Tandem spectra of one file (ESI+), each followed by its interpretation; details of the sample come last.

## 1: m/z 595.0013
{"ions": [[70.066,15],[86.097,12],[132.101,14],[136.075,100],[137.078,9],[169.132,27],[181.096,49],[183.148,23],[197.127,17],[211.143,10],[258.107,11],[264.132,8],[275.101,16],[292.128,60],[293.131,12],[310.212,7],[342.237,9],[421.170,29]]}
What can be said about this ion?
Fragments with one fitting formula: 86.097 C5H12N+, 70.066 C4H8N+. No formula scored well. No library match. Retention 4.8 min.

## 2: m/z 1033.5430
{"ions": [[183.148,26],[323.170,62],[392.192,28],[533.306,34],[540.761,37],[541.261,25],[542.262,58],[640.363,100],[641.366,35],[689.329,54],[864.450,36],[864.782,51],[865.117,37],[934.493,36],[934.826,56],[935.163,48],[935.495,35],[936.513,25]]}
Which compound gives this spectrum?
Ion formula probably C51H83O21+. What was isolated is the M+2 isotope of that ion. Retention 4.8 min.

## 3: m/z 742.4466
{"ions": [[155.081,42,"C7H11N2O2+"],[169.133,39,"C9H17N2O+"],[183.148,100],[197.127,28,"C10H17N2O2+"],[199.107,31,"C9H15N2O3+"],[209.090,28],[211.143,99,"C11H19N2O2+"],[227.102,37,"C10H15N2O4+"],[280.164,31],[302.149,24,"C16H20N3O3+"],[324.228,39,"C17H30N3O3+"],[342.237,55,"C17H32N3O4+"],[399.202,32],[441.305,86],[484.290,24],[512.284,31],[625.369,27],[742.446,58,"C38H60N7O8+ precursor"]]}
Annotation?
Tentatively CCC(C)C(NC(=O)C(NC(=O)C1CCCN1C(=O)C(Cc1ccccc1)NC(=O)C1CCCN1C(=O)CN)C(C)CC)C(=O)NC(C(=O)O)C(C)C or a related isomer (C38H59N7O8, [M+H]+). Retention 4.8 min.
Possible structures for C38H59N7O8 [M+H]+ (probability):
  CCC(C)C(NC(=O)C(NC(=O)C1CCCN1C(=O)C(Cc1ccccc1)NC(=O)C1CCCN1C(=O)CN)C(C)CC)C(=O)NC(C(=O)O)C(C)C: 0.21
  CCC(C)C(NC(=O)C1CCCN1C(=O)C(Cc1ccccc1)NC(=O)C1CCCN1C(=O)CN)C(=O)NC(CC(C)C)C(=O)NC(C(=O)O)C(C)C: 0.09
  other: 0.70

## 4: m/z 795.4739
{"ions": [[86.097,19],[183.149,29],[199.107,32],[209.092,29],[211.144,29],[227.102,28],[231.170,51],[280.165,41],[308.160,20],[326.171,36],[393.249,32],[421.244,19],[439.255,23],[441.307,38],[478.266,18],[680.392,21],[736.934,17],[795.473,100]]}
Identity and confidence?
Fragments with one fitting formula: 86.097 C5H12N+. No formula scored well. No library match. Retention 4.8 min.

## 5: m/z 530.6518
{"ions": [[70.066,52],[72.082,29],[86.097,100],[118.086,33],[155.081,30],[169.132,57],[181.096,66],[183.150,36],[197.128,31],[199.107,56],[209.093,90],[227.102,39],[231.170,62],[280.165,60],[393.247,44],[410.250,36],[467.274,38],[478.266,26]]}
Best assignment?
Fragments with one fitting formula: 118.086 C5H12NO2+, 86.097 C5H12N+, 72.082 C4H10N+. No formula scored well. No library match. Retention 4.8 min.

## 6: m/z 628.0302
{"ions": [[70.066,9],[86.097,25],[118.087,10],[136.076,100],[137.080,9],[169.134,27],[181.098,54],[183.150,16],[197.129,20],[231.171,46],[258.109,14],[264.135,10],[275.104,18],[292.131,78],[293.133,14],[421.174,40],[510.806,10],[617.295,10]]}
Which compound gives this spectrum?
Fragments with one fitting formula: 169.134 C9H17N2O+, 136.076 C8H10NO+, 118.087 C5H12NO2+. No formula scored well. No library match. Retention 4.8 min.

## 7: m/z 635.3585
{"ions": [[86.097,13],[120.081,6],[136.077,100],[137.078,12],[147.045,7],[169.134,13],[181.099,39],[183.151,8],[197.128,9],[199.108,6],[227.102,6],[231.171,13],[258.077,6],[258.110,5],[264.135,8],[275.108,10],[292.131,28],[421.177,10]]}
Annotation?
Fragments with one fitting formula: 169.134 C9H17N2O+, 120.081 C8H10N+. No formula scored well. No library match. Retention 4.9 min.

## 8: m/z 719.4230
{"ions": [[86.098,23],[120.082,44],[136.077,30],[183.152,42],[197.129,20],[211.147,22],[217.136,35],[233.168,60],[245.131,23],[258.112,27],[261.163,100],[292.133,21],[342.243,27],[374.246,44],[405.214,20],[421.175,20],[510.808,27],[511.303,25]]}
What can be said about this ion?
Fragments with one fitting formula: 120.082 C8H10N+. No formula scored well. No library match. Retention 5.2 min.

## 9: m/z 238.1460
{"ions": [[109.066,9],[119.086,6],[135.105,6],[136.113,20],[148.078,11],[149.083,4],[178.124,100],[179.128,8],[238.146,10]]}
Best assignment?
Losses from the precursor: C2H4O2 to 178.124. No formula scored well. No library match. Retention 5.4 min.

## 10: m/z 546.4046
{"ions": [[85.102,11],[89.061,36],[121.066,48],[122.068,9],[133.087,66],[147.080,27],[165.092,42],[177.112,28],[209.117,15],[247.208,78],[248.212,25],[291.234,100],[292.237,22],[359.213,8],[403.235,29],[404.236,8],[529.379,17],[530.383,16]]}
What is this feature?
Losses from the precursor: NH3 to 529.379. Fragments with one fitting formula: 165.092 C10H13O2+, 121.066 C8H9O+, 85.102 C6H13+. No formula scored well. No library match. Retention 7.7 min.

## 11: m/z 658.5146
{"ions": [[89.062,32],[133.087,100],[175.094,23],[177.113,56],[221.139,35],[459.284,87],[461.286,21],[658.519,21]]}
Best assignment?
Ion formula probably C33H72NO11+. This scan alone may not settle the call. Retention 8.1 min.

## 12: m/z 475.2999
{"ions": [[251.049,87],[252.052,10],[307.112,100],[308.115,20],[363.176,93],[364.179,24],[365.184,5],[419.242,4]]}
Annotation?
Ion formula probably C28H44O4P+. This scan alone may not settle the call. Retention 8.3 min.

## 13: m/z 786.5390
{"ions": [[117.092,2,"C6H13O2+"],[184.073,4],[190.902,2],[447.302,2],[505.332,3,"C29H48NO4P+•"],[563.366,2],[564.374,2,"C30H56NNaO5P+"],[621.420,3],[786.542,100,"C44H78NNaO7P+ precursor"]]}
Annotation?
Ion formula probably C44H78NNaO7P+. Another ion of the same compound would help confirm this. Retention 10.1 min.

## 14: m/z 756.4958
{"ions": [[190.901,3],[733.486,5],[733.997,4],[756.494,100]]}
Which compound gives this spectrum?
Ion formula probably C44H71NO7P+. This scan alone may not settle the call. Retention 10.3 min.

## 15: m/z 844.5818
{"ions": [[186.126,2],[215.141,2],[331.214,2,"C20H29NO3+•"],[389.247,2],[390.253,1],[447.293,4],[505.338,2],[563.383,2,"C33H56O5P+"],[564.375,1],[621.407,2],[679.472,3],[680.482,1,"C42H67NO4P+"],[737.513,2,"C42H74O8P+"],[738.502,2,"C41H73NO8P+"],[795.560,3],[844.583,100,"C49H83NO8P+ precursor"]]}
Which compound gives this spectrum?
Ion formula probably C49H83NO8P+. This scan alone may not settle the call. Retention 10.5 min.

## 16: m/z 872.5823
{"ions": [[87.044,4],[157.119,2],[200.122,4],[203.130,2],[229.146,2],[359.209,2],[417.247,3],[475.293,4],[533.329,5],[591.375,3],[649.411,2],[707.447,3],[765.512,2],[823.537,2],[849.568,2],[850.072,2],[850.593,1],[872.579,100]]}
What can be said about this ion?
Ion formula probably C50H83NO9P+. This scan alone may not settle the call. Retention 10.9 min.

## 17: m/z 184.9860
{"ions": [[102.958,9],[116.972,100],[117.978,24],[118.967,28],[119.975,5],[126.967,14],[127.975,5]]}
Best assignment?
Reads as inorganic or metal-containing ion. Retention 11.4 min.

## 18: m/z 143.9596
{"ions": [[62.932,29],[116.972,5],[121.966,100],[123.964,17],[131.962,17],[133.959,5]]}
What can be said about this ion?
Reads as inorganic or metal-containing ion. Retention 11.8 min.

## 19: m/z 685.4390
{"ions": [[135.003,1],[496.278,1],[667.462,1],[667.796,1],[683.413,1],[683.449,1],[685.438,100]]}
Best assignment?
Ion formula probably C42H63NaO4P+. Another ion of the same compound would help confirm this. Retention 11.8 min.

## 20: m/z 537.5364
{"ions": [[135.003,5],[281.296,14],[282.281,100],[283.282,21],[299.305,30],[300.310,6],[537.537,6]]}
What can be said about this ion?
Ion formula probably C34H69N2O2+. This scan alone may not settle the call. Retention 11.9 min.

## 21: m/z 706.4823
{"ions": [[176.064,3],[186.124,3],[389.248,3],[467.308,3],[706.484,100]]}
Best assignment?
Ion formula probably C37H71NO9P+. What was isolated is the M+2 isotope of that ion. Retention 12.3 min.

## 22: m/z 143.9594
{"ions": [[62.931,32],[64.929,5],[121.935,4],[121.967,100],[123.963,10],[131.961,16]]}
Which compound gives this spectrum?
Reads as inorganic or metal-containing ion. Retention 12.3 min.

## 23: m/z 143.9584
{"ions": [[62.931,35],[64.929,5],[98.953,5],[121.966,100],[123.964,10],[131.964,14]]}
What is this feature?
Reads as inorganic or metal-containing ion. Retention 13.0 min.

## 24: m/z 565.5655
{"ions": [[135.001,7],[158.963,5],[226.950,15],[281.295,19,"C18H37N2+"],[282.280,86,"C18H36NO+"],[283.282,21],[284.283,4],[299.307,31,"C18H39N2O+"],[300.310,8],[309.324,12],[310.312,100,"C20H40NO+"],[311.314,26],[312.319,4],[327.337,26,"C20H43N2O+"],[328.336,5],[565.567,6,"C36H73N2O2+ precursor"]]}
Annotation?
Tentatively N-[2-(hexadecanoylamino)ethyl]octadecanamide, CCCCCCCCCCCCCCCCCC(=O)NCCNC(=O)CCCCCCCCCCCCCCC or a related isomer (C36H72N2O2, [M+H]+). Class: Fatty Acyls. Retention 13.1 min.
Possible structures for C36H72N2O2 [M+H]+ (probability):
  N-[2-(hexadecanoylamino)ethyl]octadecanamide, CCCCCCCCCCCCCCCCCC(=O)NCCNC(=O)CCCCCCCCCCCCCCC: 0.63
  other: 0.37

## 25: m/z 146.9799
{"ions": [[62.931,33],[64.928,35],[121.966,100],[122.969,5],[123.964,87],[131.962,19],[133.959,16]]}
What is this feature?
Reads as inorganic or metal-containing ion. Retention 13.1 min.

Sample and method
Source given for the study: food metagenome
MS platform: maXis
Setting: solid material, frozen
Material: Cheese_sheep_soft
Method: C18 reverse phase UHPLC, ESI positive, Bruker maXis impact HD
Extract: ethanol-water (19:1)
Study: GFOP - Food - Beverage - Data set 1
Tags: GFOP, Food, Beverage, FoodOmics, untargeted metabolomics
